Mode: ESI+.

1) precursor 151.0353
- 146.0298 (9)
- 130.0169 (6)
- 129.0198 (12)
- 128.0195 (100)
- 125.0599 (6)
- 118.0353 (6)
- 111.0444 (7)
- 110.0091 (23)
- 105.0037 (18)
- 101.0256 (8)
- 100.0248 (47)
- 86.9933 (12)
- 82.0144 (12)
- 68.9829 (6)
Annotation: Probably not a sample metabolite as such: magnesium adduct ion, MgC5H7N2O2+. RT = 2.5 min

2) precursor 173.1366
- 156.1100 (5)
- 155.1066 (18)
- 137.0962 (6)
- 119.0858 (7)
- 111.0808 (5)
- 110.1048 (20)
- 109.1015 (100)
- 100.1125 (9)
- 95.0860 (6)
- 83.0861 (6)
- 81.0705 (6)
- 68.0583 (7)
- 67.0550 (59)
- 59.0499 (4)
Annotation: Likely formula C9H14O2 ([M+NH4]+, ion C9H18NO2+). What was isolated is the M+1 isotope of that ion. RT = 2.5 min

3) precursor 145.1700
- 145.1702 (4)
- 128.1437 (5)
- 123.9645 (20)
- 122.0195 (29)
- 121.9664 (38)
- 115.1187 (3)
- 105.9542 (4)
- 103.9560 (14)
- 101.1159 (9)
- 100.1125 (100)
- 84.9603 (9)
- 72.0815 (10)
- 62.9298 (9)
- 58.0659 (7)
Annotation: Likely formula C8H20N2 ([M+H]+, ion C8H21N2+). RT = 2.5 min

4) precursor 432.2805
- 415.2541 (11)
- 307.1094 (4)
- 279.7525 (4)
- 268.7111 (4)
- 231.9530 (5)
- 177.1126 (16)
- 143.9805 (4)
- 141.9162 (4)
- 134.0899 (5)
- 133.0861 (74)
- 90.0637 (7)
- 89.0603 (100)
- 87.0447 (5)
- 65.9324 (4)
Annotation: Likely Nonaethylene glycol, OCCOCCOCCOCCOCCOCCOCCOCCOCCO (C18H38O10, [M+NH4]+). RT = 2.5 min.
Peak assignments: 87.0447 = C4H7O2+; 89.0603 = C4H9O2+; 133.0861 = C6H13O3+; 177.1126 = C8H17O4+; 415.2541 = C18H39O10+
Structure candidates for C18H38O10 [M+NH4]+, most likely first: Nonaethylene glycol, OCCOCCOCCOCCOCCOCCOCCOCCOCCO (86%); none of these (14%)

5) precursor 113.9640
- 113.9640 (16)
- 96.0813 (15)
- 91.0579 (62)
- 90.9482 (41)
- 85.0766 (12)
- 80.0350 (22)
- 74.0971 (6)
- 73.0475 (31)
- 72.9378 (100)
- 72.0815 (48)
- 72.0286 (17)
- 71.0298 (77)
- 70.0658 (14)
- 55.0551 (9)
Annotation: Probably not a sample metabolite as such: iron adduct ion, FeC2H4NO+. This scan alone may not settle the call. RT = 2.5 min

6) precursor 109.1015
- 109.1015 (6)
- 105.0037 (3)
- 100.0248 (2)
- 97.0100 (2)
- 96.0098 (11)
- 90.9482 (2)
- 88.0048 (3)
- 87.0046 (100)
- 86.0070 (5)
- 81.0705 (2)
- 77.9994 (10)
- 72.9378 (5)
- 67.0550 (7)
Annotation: Composition C8H13+; not identified further. This scan alone may not settle the call. Some main peaks are unassigned, so the spectrum may be mixed. RT = 2.5 min

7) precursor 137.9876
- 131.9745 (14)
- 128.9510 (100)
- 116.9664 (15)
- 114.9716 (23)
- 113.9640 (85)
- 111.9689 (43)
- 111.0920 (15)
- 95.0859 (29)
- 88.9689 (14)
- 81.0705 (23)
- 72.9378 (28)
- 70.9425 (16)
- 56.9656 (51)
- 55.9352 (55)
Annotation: Likely inorganic or metal-containing ion. RT = 2.5 min

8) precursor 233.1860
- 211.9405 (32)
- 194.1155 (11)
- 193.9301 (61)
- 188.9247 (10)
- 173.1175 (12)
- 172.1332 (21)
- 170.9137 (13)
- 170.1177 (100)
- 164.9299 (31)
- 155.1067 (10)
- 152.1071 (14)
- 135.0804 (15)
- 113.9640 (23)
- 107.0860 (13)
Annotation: Tentative composition C11H25N2O3+. This ion alone may not settle the call. Some main peaks are unassigned, so the spectrum may be mixed. RT = 2.6 min

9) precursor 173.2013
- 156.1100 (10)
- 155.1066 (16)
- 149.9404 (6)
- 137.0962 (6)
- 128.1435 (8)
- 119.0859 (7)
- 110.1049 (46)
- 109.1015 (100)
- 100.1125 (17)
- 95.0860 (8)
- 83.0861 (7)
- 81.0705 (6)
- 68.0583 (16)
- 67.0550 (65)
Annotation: Tentative composition C10H25N2+. The call may need more than this one scan. Some main peaks are unassigned, so the spectrum may be mixed. RT = 2.6 min

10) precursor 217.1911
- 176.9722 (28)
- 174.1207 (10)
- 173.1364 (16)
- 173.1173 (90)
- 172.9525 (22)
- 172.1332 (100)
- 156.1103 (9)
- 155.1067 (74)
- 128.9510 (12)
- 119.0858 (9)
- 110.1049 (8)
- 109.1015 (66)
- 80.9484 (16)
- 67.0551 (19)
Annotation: Tentative composition C11H25N2O2+. This ion alone may not settle the call. Some main peaks are unassigned, so the spectrum may be mixed. RT = 2.6 min

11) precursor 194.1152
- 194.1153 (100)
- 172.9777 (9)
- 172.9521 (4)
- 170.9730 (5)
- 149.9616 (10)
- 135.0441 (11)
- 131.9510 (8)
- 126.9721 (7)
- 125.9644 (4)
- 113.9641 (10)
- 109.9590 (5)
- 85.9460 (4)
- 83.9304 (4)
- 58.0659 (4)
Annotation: Likely inorganic or metal-containing ion. This scan alone may not settle the call. RT = 2.7 min

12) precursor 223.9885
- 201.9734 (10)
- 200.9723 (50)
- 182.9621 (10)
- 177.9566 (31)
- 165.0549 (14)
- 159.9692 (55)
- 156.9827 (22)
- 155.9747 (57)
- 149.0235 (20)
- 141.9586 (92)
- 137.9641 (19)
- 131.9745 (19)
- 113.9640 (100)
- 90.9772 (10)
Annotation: Likely inorganic or metal-containing ion. RT = 2.7 min

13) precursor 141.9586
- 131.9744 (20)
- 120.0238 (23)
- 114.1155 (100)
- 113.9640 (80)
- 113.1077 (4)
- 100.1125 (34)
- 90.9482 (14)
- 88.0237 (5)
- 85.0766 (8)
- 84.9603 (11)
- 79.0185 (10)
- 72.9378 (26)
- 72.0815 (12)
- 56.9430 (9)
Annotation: Likely inorganic or metal-containing ion. RT = 2.7 min

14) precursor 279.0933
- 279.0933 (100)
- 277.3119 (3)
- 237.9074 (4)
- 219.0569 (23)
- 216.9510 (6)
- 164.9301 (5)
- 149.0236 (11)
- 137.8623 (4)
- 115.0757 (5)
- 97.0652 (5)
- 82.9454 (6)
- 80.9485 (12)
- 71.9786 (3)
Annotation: Composition C18H16OP+; not identified further. This scan alone may not settle the call. RT = 2.7 min

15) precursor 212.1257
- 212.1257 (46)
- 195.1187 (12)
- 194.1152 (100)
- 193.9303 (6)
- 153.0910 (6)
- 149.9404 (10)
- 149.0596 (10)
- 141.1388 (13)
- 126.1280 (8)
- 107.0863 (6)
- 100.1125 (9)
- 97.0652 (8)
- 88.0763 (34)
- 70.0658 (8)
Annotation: Mass differences fit H2O to 194.1152. Ranked ion formulas (unconfirmed): C9H19NNaO3+ (score 0.20, explains 54%). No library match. RT = 2.7 min

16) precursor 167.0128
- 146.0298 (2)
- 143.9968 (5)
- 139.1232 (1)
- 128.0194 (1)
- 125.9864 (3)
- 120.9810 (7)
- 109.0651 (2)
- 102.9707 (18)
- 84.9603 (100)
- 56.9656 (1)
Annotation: Likely inorganic or metal-containing ion. RT = 2.8 min

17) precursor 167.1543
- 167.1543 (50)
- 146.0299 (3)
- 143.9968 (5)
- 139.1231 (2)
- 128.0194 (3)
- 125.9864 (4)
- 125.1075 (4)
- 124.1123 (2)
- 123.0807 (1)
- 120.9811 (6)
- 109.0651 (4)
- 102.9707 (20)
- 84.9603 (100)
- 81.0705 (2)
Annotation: Tentative composition C10H19N2+. The call may need more than this one scan. Some main peaks are unassigned, so the spectrum may be mixed. RT = 2.8 min

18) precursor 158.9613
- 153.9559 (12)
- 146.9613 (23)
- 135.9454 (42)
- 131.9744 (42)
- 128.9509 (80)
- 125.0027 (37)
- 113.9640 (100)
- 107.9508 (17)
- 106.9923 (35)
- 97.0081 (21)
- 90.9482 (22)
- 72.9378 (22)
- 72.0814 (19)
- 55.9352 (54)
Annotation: Likely inorganic or metal-containing ion. RT = 2.8 min

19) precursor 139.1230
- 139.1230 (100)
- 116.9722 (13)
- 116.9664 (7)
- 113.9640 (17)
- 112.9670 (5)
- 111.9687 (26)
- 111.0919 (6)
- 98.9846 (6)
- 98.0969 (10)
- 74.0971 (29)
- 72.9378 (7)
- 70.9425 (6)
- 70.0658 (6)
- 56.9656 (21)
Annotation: Tentative composition C8H15N2+. The call may need more than this one scan. RT = 2.8 min

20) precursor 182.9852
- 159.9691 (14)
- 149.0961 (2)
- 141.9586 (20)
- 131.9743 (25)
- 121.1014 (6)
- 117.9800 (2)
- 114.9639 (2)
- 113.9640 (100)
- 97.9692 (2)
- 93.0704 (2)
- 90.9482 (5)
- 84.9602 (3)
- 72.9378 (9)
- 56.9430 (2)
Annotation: Likely inorganic or metal-containing ion. RT = 2.8 min

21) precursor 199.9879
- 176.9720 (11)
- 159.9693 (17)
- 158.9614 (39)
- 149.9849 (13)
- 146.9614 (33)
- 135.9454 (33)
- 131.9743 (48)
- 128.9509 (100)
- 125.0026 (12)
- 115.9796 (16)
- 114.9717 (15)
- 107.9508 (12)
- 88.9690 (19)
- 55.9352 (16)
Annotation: Likely inorganic or metal-containing ion. RT = 2.8 min

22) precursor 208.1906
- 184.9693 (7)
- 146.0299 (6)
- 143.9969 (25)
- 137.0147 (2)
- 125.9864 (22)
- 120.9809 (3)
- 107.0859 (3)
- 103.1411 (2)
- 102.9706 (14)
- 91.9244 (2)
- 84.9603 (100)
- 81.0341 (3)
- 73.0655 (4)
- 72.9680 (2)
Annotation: Tentative composition C10H26NO3+. This ion alone may not settle the call. Some main peaks are unassigned, so the spectrum may be mixed. RT = 2.8 min

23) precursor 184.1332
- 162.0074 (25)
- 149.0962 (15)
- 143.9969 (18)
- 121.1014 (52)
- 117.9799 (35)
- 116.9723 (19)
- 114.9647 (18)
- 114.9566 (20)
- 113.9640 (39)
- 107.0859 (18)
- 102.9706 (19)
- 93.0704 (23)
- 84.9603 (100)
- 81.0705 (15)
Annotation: Likely formula C10H14O2 ([M+NH4]+, ion C10H18NO2+). Some main peaks are unassigned, so the spectrum may be mixed. RT = 2.8 min

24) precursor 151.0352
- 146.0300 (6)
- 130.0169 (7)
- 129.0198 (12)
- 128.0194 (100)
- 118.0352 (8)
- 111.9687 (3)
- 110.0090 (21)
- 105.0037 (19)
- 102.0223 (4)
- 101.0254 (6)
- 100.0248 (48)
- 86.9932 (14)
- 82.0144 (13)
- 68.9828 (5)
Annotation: Probably not a sample metabolite as such: magnesium adduct ion, MgC5H7N2O2+. RT = 2.8 min

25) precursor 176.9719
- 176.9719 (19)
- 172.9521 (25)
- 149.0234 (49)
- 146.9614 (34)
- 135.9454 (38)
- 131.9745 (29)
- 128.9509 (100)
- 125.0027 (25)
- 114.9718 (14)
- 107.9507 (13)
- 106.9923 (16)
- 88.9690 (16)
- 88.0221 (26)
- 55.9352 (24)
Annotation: Likely inorganic or metal-containing ion. RT = 2.9 min

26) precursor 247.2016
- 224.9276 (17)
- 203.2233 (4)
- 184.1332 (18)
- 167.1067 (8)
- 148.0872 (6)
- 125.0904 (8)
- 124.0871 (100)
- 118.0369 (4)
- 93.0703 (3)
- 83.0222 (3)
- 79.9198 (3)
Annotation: No confident formula. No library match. RT = 2.9 min

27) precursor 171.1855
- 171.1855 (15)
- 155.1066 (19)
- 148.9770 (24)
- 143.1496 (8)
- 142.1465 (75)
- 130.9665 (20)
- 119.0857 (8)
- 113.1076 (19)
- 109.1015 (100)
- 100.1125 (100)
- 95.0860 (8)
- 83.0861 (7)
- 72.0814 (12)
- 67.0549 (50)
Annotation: Likely formula C10H22N2 ([M+H]+, ion C10H23N2+). RT = 2.9 min.
Peak assignments: 67.0549 = C5H7+; 72.0814 = C4H10N+; 83.0861 = C6H11+; 100.1125 = C6H14N+; 113.1076 = C6H13N2+; 171.1855 = precursor

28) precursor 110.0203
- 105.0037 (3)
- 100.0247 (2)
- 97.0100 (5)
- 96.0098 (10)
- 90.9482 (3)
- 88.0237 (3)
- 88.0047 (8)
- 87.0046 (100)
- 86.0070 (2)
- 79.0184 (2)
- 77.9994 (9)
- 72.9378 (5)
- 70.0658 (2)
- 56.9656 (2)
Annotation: Probably not a sample metabolite as such: magnesium adduct ion, MgC2H4N3O+. This scan alone may not settle the call. RT = 2.9 min

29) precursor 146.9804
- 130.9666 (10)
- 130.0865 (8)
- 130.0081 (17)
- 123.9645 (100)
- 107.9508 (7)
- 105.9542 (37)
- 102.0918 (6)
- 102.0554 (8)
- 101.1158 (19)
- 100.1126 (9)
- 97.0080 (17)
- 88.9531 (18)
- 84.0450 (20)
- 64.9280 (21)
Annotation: Likely inorganic or metal-containing ion. RT = 3.0 min

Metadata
Mass spectrometer: Q Exactive
Study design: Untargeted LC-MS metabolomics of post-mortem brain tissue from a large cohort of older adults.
Run type: blank
Title: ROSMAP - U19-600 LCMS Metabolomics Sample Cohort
